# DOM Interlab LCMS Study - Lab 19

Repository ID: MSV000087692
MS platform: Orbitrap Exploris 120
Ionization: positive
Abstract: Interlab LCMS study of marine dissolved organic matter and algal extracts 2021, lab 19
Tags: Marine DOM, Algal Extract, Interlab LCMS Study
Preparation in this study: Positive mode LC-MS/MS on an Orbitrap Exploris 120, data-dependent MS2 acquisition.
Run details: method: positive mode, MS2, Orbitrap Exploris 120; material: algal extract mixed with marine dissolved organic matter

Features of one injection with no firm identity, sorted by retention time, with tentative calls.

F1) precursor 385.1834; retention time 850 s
less abundant (5–30 %)	311.147 [C14H24NaO6+ (C3H6O2 lost)] 183.063 [C7H12NaO4+] 195.099 [C9H16NaO3+] 179.068 [C8H12NaO3+] 193.084 [C9H14NaO3+] 253.105 [C11H18NaO5+] 253.141 [C12H22NaO4+] 123.117 251.125 [C12H20NaO4+] 239.126 [C11H20NaO4+] 121.062 [C6H10NaO+] 311.126 223.094 [C10H16NaO4+] 138.065 211.094 [C9H16NaO4+] 202.107 177.089 [C9H14NaO2+] 124.049 59.060 90.977 311.183 [C15H28NaO5+ (C2H2O3 lost)] 327.178 [C15H28NaO6+ (C2H2O2 lost)] 139.073 [C6H12NaO2+] 125.021 [C4H6NaO3+] 179.104 [C9H16NaO2+] 297.167 [C14H26NaO5+ (C3H4O3 lost)] 81.070 [C6H9+]
abundant (> 30 %)	123.042 [C5H8NaO2+] 385.183 [C17H30NaO8+ (precursor)] 102.091 181.084 [C8H14NaO3+] 237.110 [C11H18NaO4+] 137.057 [C6H10NaO2+] 197.078 [C8H14NaO4+] 202.078 255.120 [C11H20NaO5+]
Likely formula C17H30O8 ([M+Na]+, ion C17H30NaO8+). A better scan would help confirm this. Estimated probability 0.73.

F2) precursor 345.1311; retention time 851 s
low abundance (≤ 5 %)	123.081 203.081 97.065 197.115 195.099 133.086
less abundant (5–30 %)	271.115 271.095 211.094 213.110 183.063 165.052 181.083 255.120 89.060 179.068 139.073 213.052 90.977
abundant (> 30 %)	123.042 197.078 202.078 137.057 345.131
Fragments with one fitting formula: 89.060 C4H9O2+. Ranked ion formulas (unconfirmed): C17H20F3O4+, score 0.17; C17H22NaO6+, score 0.13.

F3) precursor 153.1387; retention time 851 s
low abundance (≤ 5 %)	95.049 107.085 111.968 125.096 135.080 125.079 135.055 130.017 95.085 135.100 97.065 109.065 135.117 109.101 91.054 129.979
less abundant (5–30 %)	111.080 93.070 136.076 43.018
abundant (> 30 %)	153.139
Tentative composition C9H17N2+. The call may need more than this one scan.

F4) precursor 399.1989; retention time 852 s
less abundant (5–30 %)	267.120 [C12H20NaO5+] 97.065 [C6H9O+] 123.080 181.083 [C8H14NaO3+] 255.944 232.928 211.094 [C9H16NaO4+] 197.078 [C8H14NaO4+] 195.099 [C9H16NaO3+] 183.063 [C7H12NaO4+] 137.057 [C6H10NaO2+] 209.079 [C9H14NaO4+] 255.120 [C11H20NaO5+] 193.083 [C9H14NaO3+] 237.110 [C11H18NaO4+] 325.162 [C15H26NaO6+ (C3H6O2 lost)] 311.147 [C14H24NaO6+ (C4H8O2 lost)] 115.075 [C6H11O2+] 99.044 [C5H7O2+] 207.099 [C10H16NaO3+] 113.060 [C6H9O2+] 214.918 101.060 [C5H9O2+] 109.101 [C8H13+] 341.157 [C15H26NaO7+ (C3H6O lost)] 121.101 381.189 [C18H30NaO7+ (H2O lost)] 95.085 [C7H11+] 111.080 [C7H11O+] 253.141 [C12H22NaO4+] 239.126 [C11H20NaO4+] 295.152 [C14H24NaO5+] 109.065 [C7H9O+]
abundant (> 30 %)	399.199 [C18H32NaO8+ (precursor)] 202.078 123.042 [C5H8NaO2+]
Likely formula C18H32O8 ([M+Na]+, ion C18H32NaO8+). Estimated probability 0.85.

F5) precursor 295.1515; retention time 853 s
low abundance (≤ 5 %)	137.096 121.101 235.130 [C12H20NaO3+ (C2H4O2 lost)] 207.099 [C10H16NaO3+ (C4H8O2 lost)] 223.094 [C10H16NaO4+ (C4H8O lost)] 137.057 [C6H10NaO2+] 221.115 [C11H18NaO3+ (C3H6O2 lost)] 119.085 [C9H11+] 149.132 [C11H17+] 159.117 [C12H15+] 107.085 [C8H11+] 179.106 [C11H15O2+] 219.138 [C14H19O2+ (H5NaO3 lost)] 277.142 123.117
less abundant (5–30 %)	123.042 [C5H8NaO2+] 195.099 [C9H16NaO3+] 123.080 179.068 [C8H12NaO3+] 202.078 181.083 [C8H14NaO3+] 97.065 [C6H9O+] 109.101 [C8H13+] 95.085 [C7H11+] 99.044 [C5H7O2+]
abundant (> 30 %)	295.152 [C14H24NaO5+ (precursor)] 237.110 [C11H18NaO4+ (C3H6O lost)]
Likely formula C14H24O5 ([M+Na]+, ion C14H24NaO5+). Estimated probability 0.75.

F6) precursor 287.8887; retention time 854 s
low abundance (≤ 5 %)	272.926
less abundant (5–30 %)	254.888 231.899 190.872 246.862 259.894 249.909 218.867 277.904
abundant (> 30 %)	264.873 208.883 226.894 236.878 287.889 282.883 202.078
Likely inorganic or metal-containing ion. Estimated probability 0.80.

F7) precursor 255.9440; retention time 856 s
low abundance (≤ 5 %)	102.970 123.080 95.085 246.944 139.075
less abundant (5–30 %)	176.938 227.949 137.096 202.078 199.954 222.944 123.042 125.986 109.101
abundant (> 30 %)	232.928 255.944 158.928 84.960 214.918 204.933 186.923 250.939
Likely inorganic or metal-containing ion. Estimated probability 0.80.

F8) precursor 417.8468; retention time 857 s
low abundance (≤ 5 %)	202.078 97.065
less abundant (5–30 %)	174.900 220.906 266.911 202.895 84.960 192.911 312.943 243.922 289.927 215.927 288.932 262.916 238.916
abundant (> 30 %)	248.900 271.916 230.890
Likely inorganic or metal-containing ion. Estimated probability 0.80.
